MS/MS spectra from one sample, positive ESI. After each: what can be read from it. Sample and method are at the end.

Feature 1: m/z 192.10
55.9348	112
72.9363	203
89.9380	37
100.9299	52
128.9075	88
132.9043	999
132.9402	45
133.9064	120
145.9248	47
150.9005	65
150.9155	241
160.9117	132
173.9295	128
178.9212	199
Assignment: Reads as inorganic or metal-containing ion. Estimated probability 0.80. The spectrum may be mixed. Retention 0.1 min.

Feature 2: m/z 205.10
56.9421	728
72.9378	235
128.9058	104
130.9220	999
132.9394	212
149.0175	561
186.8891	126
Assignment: Reads as inorganic or metal-containing ion. This scan alone may not settle the call. Estimated probability 0.78. Retention 0.1 min.

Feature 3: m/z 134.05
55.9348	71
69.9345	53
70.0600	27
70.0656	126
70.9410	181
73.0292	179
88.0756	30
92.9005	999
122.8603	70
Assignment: Reads as inorganic or metal-containing ion. This scan alone may not settle the call. Estimated probability 0.78. Retention 0.1 min.

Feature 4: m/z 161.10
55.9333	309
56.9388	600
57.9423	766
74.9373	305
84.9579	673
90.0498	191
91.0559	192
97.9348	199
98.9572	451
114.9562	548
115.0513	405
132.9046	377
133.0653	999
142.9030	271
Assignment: Reads as inorganic or metal-containing ion. Estimated probability 0.80. Retention 0.1 min.

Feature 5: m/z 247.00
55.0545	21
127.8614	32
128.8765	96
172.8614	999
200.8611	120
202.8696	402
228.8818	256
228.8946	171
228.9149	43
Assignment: Reads as inorganic or metal-containing ion. Estimated probability 0.80. Retention 0.1 min.

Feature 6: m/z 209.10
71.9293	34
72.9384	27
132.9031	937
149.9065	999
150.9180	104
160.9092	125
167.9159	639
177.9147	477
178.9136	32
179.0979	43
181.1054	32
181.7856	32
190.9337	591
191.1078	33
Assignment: Reads as inorganic or metal-containing ion. Estimated probability 0.80. Retention 0.1 min.

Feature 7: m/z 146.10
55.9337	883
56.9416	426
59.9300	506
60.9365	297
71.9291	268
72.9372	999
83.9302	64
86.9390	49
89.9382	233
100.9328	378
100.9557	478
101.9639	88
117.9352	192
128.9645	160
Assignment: Reads as inorganic or metal-containing ion. Estimated probability 0.80. Retention 0.1 min.

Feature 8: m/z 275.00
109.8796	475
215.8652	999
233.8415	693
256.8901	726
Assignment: Reads as inorganic or metal-containing ion. This scan alone may not settle the call. Estimated probability 0.78. Retention 0.1 min.

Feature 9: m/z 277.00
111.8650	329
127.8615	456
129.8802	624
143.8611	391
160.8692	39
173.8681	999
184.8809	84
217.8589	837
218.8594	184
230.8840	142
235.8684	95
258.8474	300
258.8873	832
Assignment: Reads as inorganic or metal-containing ion. Estimated probability 0.80. Retention 0.1 min.

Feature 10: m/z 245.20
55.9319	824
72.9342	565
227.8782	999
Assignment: Reads as inorganic or metal-containing ion. This scan alone may not settle the call. Estimated probability 0.78. Retention 0.1 min.

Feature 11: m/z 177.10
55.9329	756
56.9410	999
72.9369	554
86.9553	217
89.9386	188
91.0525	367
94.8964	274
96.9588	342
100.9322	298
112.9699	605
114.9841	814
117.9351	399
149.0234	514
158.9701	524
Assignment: Reads as inorganic or metal-containing ion. Estimated probability 0.80. Retention 0.1 min.

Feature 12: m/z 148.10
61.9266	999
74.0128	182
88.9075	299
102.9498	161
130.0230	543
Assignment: Reads as inorganic or metal-containing ion. This scan alone may not settle the call. Estimated probability 0.78. The spectrum may be mixed. Retention 0.1 min.

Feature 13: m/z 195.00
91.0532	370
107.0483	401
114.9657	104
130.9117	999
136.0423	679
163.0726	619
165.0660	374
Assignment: Reads as inorganic or metal-containing ion. This scan alone may not settle the call. Estimated probability 0.78. Retention 0.1 min.

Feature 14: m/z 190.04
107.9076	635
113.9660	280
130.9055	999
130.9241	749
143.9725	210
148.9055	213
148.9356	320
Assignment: Reads as inorganic or metal-containing ion. Estimated probability 0.80. Retention 0.1 min.

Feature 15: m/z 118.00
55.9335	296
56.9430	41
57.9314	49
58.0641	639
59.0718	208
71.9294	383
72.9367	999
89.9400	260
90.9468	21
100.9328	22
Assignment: Reads as inorganic or metal-containing ion. Estimated probability 0.80. Retention 0.1 min.

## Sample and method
Organism or sample type: Mus musculus
Mass spectrometer: ABI Sciex 5600 TripleTOF
Preparation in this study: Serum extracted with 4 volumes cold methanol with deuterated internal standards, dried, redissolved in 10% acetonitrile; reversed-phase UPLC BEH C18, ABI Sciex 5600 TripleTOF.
Material: serum
Genotype: Ahr heterozygous (Ahr+/-)
Treatment: none (chow diet)
This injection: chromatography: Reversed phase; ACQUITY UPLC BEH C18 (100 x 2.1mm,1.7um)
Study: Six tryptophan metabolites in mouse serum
